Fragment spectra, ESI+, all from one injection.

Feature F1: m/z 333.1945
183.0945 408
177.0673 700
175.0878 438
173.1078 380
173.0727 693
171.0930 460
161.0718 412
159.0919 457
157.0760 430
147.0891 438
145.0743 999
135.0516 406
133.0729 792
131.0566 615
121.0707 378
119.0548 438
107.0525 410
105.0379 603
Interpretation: Fragments with one fitting formula: 173.1078 C11H13N2+, 159.0919 C10H11N2+, 157.0760 C10H9N2+. Commonly read as 159.0919 (tryptophan immonium), though other structures fit. No confident formula. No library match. RT 229 s.

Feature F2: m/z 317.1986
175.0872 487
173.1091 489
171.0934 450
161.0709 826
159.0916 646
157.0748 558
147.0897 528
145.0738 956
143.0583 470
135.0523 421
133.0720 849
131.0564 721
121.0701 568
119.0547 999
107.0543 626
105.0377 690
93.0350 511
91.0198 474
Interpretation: Fragments with one fitting formula: 159.0916 C10H11N2+. Commonly read as 159.0916 (tryptophan immonium), though other structures fit. No confident formula. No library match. RT 229 s.

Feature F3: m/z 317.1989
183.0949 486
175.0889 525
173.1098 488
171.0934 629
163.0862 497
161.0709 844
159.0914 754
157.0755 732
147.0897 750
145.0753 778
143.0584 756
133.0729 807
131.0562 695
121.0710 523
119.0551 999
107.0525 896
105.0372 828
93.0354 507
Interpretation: Fragments with one fitting formula: 159.0914 C10H11N2+, 157.0755 C10H9N2+. Commonly read as 159.0914 (tryptophan immonium), though other structures fit. No confident formula. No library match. RT 231 s.

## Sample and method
Acquired on: maXis
Method: C18 reverse phase, ESI positive, maXis
Run type: blank
Data set: Sarcophyton coral samples from Palau
Keywords: coral
MassIVE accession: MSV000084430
